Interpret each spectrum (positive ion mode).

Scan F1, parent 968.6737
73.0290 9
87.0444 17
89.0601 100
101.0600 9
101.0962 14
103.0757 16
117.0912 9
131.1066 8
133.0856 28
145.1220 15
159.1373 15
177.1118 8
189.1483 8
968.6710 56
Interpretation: Ion formula probably C46H98NO19+. It comes off at 2.0 min.
Annotated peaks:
  968.6710 C46H98NO19+ precursor
  189.1483 C10H21O3+
  177.1118 C8H17O4+
  145.1220 C8H17O2+
  133.0856 C6H13O3+
  131.1066 C7H15O2+
  117.0912 C6H13O2+
  103.0757 C5H11O2+
  101.0962 C6H13O+
  101.0600 C5H9O2+
  89.0601 C4H9O2+
  87.0444 C4H7O2+
  73.0290 C3H5O2+

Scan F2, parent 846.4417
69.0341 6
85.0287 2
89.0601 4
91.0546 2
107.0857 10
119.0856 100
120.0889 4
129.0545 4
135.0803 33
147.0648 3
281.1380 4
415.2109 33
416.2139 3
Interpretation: Likely formula C24H30O6 ([2M+NH4]+, ion C48H64NO12+). This ion alone may not settle the call. It comes off at 2.1 min.
Annotated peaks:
  135.0803 C9H11O+
  119.0856 C9H11+
  107.0857 C8H11+
  69.0341 C4H5O+

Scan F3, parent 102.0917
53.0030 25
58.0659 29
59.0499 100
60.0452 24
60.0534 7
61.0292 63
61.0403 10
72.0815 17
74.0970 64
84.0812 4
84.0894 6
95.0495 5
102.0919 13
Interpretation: Ion formula probably C5H12NO+. It comes off at 1.9 min.
Annotated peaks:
  102.0919 C5H12NO+ precursor
  84.0812 C5H10N+ loss of H2O
  74.0970 C4H12N+ loss of CO
  72.0815 C4H10N+ loss of CH2O
  60.0452 C2H6NO+ loss of C3H6
  59.0499 C3H7O+ loss of C2H5N
  58.0659 C3H8N+ loss of C2H4O

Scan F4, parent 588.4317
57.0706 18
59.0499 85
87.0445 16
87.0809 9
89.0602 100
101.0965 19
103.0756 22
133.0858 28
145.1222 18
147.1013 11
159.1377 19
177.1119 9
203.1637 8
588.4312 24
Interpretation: Likely formula C28H58O11 ([M+NH4]+, ion C28H62NO11+). Class: Organooxygen compounds. It comes off at 2.1 min.
Chance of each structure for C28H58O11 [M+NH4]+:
  CCCCOCCOCCOCCOCCOCCOCCOCCOCCOCCOCCOCCCC (0.22)
  none of these (0.78)
Annotated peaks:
  588.4312 C28H62NO11+ precursor
  177.1119 C8H17O4+
  159.1377 C9H19O2+
  147.1013 C7H15O3+
  145.1222 C8H17O2+
  133.0858 C6H13O3+
  103.0756 C5H11O2+
  101.0965 C6H13O+
  89.0602 C4H9O2+
  87.0809 C5H11O+
  87.0445 C4H7O2+
  59.0499 C3H7O+
  57.0706 C4H9+

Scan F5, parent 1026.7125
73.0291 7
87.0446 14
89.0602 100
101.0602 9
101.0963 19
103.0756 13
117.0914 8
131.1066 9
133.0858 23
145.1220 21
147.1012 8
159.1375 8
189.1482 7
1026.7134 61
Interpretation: Small ions: 133.0858 C6H13O3+, 131.1066 C7H15O2+, 117.0914 C6H13O2+, 103.0756 C5H11O2+, 101.0963 C6H13O+, 101.0602 C5H9O2+, 89.0602 C4H9O2+, 87.0446 C4H7O2+, 73.0291 C3H5O2+. Possible markers: 133.0858 (polyethylene glycol unit), 89.0602 (polyethylene glycol unit). It comes off at 2.0 min.

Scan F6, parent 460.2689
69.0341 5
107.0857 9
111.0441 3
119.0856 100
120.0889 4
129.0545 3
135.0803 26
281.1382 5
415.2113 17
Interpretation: Ranked ion formulas (unconfirmed): C26H38NO6+ 0.90. If C26H38NO6+: fragment formulas: 415.2113 C24H31O6+, 281.1382 C15H21O5+, 135.0803 C9H11O+, 119.0856 C9H11+, 107.0857 C8H11+, 69.0341 C4H5O+. It comes off at 2.0 min.

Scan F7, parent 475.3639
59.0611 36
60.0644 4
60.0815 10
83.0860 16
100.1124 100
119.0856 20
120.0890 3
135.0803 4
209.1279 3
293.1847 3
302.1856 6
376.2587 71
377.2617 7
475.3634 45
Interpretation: Small ions: 119.0856 C9H11+, 100.1124 C6H14N+, 83.0860 C6H11+. It comes off at 2.0 min.

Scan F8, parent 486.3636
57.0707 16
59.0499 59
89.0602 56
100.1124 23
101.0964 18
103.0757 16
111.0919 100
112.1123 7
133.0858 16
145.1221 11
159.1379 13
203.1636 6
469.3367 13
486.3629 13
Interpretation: Ion formula probably C23H52NO9+. It comes off at 2.1 min.
Annotated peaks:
  486.3629 C23H52NO9+ precursor
  159.1379 C9H19O2+
  145.1221 C8H17O2+
  133.0858 C6H13O3+
  103.0757 C5H11O2+
  101.0964 C6H13O+
  89.0602 C4H9O2+
  59.0499 C3H7O+
  57.0707 C4H9+

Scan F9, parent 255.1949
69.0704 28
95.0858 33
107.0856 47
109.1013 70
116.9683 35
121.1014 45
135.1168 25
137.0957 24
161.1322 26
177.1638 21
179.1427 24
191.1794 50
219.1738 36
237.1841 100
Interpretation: Composition C15H27O3+; not identified further. It comes off at 2.0 min.
Annotated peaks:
  191.1794 C14H23+ loss of CH2O2 + H2O
  179.1427 C12H19O+ loss of C3H8O2
  177.1638 C13H21+ loss of C2H6O3
  161.1322 C12H17+ loss of C3H10O3
  137.0957 C9H13O+
  135.1168 C10H15+
  121.1014 C9H13+
  109.1013 C8H13+
  107.0856 C8H11+
  95.0858 C7H11+
  69.0704 C5H9+

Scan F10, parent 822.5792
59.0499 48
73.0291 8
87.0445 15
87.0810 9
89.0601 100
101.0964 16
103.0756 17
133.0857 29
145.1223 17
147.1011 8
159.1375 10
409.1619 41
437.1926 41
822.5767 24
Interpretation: Small ions: 145.1223 C8H17O2+, 103.0756 C5H11O2+, 101.0964 C6H13O+, 89.0601 C4H9O2+, 87.0810 C5H11O+, 87.0445 C4H7O2+. Possible markers: 89.0601 (polyethylene glycol unit). It comes off at 2.0 min.

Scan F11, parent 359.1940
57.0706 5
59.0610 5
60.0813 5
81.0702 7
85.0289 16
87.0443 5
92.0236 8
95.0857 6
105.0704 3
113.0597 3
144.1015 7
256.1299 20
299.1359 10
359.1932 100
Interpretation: Small ions: 113.0597 C6H9O2+, 105.0704 C8H9+, 95.0857 C7H11+, 87.0443 C4H7O2+, 85.0289 C4H5O2+, 81.0702 C6H9+, 60.0813 C3H10N+, 59.0610 C2H7N2+. Possible markers: 85.0289 (the acylcarnitine marker). It comes off at 2.0 min.

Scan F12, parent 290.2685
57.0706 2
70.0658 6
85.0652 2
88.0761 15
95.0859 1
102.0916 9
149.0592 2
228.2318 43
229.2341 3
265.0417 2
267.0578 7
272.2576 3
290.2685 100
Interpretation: Composition C16H36NO3+; not identified further. It comes off at 2.0 min.

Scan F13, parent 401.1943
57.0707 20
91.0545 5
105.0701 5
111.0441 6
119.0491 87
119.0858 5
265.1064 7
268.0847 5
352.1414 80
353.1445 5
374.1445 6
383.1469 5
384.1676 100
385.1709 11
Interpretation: Likely metal adduct ion. It comes off at 2.0 min.

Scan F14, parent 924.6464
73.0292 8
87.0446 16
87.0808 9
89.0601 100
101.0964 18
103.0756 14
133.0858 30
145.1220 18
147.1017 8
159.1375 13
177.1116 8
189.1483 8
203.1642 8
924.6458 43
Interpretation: Ion formula probably C44H94NO18+. It comes off at 2.0 min.
Annotated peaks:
  924.6458 C44H94NO18+ precursor
  203.1642 C11H23O3+
  189.1483 C10H21O3+
  177.1116 C8H17O4+
  159.1375 C9H19O2+
  147.1017 C7H15O3+
  145.1220 C8H17O2+
  133.0858 C6H13O3+
  103.0756 C5H11O2+
  101.0964 C6H13O+
  89.0601 C4H9O2+
  87.0808 C5H11O+
  87.0446 C4H7O2+
  73.0292 C3H5O2+

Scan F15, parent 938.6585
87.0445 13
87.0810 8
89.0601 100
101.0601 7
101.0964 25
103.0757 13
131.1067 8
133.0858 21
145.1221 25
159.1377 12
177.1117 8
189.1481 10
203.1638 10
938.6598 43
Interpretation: Ion formula probably C45H96NO18+. It comes off at 2.1 min.
Annotated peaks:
  938.6598 C45H96NO18+ precursor
  203.1638 C11H23O3+
  189.1481 C10H21O3+
  177.1117 C8H17O4+
  159.1377 C9H19O2+
  145.1221 C8H17O2+
  133.0858 C6H13O3+
  131.1067 C7H15O2+
  103.0757 C5H11O2+
  101.0964 C6H13O+
  101.0601 C5H9O2+
  89.0601 C4H9O2+
  87.0810 C5H11O+
  87.0445 C4H7O2+

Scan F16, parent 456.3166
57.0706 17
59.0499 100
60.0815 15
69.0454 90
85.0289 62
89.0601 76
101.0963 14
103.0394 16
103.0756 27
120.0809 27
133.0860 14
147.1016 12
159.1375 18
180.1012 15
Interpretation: Ion formula probably C21H46NO9+. This ion alone may not settle the call. It comes off at 2.0 min.
Annotated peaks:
  159.1375 C9H19O2+
  147.1016 C7H15O3+
  133.0860 C6H13O3+
  120.0809 C8H10N+
  103.0756 C5H11O2+
  103.0394 C4H7O3+
  101.0963 C6H13O+
  89.0601 C4H9O2+
  85.0289 C4H5O2+
  60.0815 C3H10N+
  59.0499 C3H7O+
  57.0706 C4H9+

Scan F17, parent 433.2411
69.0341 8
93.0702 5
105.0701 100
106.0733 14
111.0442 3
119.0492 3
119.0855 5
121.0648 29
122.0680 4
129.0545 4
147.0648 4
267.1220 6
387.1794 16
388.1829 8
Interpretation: Likely formula C24H30O6 ([M+NH4]+, ion C24H34NO6+). What was isolated is the M+1 isotope of that ion. It comes off at 2.0 min.

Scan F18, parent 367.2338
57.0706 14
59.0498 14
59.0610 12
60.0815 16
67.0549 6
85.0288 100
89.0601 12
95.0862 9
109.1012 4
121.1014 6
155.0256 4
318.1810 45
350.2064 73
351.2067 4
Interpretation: Ion formula probably C18H31N4O4+. It comes off at 2.0 min.
Annotated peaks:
  121.1014 C9H13+
  109.1012 C8H13+
  95.0862 C7H11+
  85.0288 C4H5O2+
  67.0549 C5H7+
  60.0815 C3H10N+
  59.0610 C2H7N2+
  59.0498 C3H7O+
  57.0706 C4H9+

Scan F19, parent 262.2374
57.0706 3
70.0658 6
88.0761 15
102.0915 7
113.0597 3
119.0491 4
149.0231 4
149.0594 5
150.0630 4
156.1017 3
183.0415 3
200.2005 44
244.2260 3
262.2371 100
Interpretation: Tentatively 2-[2-(2-hydroxyethoxy)ethyl-octylamino]ethanol, CCCCCCCCN(CCO)CCOCCO (C14H31NO3, [M+H]+). Class: Organonitrogen compounds. It comes off at 1.9 min.
Chance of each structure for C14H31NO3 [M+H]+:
  2-[2-(2-hydroxyethoxy)ethyl-octylamino]ethanol, CCCCCCCCN(CCO)CCOCCO (0.66)
  none of these (0.34)
Annotated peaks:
  262.2371 C14H32NO3+ precursor
  200.2005 C12H26NO+ loss of C2H6O2
  113.0597 C6H9O2+
  102.0915 C5H12NO+
  88.0761 C4H10NO+
  70.0658 C4H8N+
  57.0706 C4H9+

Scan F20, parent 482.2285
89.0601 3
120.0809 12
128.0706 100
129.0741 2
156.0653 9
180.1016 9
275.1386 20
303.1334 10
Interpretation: Likely formula C26H31N3O6 ([M+H]+, ion C26H32N3O6+). Class: Carboxylic acids and derivatives. It comes off at 1.9 min.
Annotated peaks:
  180.1016 C10H14NO2+
  156.0653 C7H10NO3+
  128.0706 C6H10NO2+
  120.0809 C8H10N+

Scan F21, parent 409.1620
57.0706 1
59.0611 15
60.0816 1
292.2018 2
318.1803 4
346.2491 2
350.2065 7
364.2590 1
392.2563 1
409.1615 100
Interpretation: Composition C22H26NaO6+; not identified further. This ion alone may not settle the call. It comes off at 1.9 min.

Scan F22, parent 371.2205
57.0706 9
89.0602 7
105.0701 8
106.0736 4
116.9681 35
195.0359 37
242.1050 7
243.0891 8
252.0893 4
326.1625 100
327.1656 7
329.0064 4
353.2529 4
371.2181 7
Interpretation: Small ions: 105.0701 C8H9+, 89.0602 C4H9O2+. It comes off at 2.0 min.

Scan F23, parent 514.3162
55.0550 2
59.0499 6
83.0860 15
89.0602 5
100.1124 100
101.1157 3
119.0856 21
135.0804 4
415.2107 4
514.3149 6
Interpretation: Ion formula probably C30H44NO6+. It comes off at 2.1 min.
Annotated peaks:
  514.3149 C30H44NO6+ precursor
  119.0856 C9H11+
  100.1124 C6H14N+
  83.0860 C6H11+
  59.0499 C3H7O+

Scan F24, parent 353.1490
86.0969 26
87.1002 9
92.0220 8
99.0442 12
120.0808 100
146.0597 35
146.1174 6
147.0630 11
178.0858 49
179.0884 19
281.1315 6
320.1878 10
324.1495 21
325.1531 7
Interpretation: Ion formula probably C20H21N2O4+. It comes off at 2.0 min.
Chance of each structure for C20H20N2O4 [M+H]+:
  COC(=O)C(Cc1ccccc1)NC(=O)Cc1c[nH]c2ccc(O)cc12 (in silico) (0.10)
  none of these (0.90)
Annotated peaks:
  178.0858 C10H12NO2+
  146.0597 C9H8NO+
  120.0808 C8H10N+
  99.0442 C5H7O2+
  86.0969 C5H12N+

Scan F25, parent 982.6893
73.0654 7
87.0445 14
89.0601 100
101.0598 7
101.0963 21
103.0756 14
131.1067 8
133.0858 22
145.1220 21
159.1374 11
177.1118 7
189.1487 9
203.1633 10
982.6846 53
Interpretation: Small ions: 133.0858 C6H13O3+, 131.1067 C7H15O2+, 103.0756 C5H11O2+, 101.0963 C6H13O+, 101.0598 C5H9O2+, 89.0601 C4H9O2+, 87.0445 C4H7O2+, 73.0654 C4H9O+. Possible markers: 133.0858 (polyethylene glycol unit), 89.0601 (polyethylene glycol unit). It comes off at 2.0 min.

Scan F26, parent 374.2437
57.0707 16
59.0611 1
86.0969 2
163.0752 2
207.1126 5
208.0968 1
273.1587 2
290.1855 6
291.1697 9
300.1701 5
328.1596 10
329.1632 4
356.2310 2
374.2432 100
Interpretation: Small ions: 86.0969 C5H12N+. It comes off at 1.9 min.

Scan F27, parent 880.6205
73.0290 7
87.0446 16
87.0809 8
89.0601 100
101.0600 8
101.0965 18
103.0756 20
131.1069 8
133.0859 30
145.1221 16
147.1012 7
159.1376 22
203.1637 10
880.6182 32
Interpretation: Small ions: 133.0859 C6H13O3+, 131.1069 C7H15O2+, 103.0756 C5H11O2+, 101.0965 C6H13O+, 101.0600 C5H9O2+, 89.0601 C4H9O2+, 87.0809 C5H11O+, 87.0446 C4H7O2+, 73.0290 C3H5O2+. Possible markers: 133.0859 (polyethylene glycol unit), 89.0601 (polyethylene glycol unit). It comes off at 2.0 min.

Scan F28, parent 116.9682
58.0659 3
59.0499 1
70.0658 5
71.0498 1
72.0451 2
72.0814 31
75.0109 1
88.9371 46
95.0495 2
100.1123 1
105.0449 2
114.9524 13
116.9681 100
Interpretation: Likely inorganic or metal-containing ion. It comes off at 1.9 min.

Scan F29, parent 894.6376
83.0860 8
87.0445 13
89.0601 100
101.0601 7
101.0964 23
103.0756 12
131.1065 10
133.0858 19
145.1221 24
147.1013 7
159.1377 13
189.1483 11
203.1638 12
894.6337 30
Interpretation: Ion formula probably C43H92NO17+. It comes off at 2.1 min.
Annotated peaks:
  894.6337 C43H92NO17+ precursor
  203.1638 C11H23O3+
  189.1483 C10H21O3+
  159.1377 C9H19O2+
  147.1013 C7H15O3+
  145.1221 C8H17O2+
  133.0858 C6H13O3+
  131.1065 C7H15O2+
  103.0756 C5H11O2+
  101.0964 C6H13O+
  101.0601 C5H9O2+
  89.0601 C4H9O2+
  87.0445 C4H7O2+
  83.0860 C6H11+

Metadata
Species: Homo sapiens
MS platform: Q-Exactive MS
Study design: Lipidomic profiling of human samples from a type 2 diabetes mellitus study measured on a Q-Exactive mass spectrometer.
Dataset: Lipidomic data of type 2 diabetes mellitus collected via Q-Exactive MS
Keywords: metabolomics
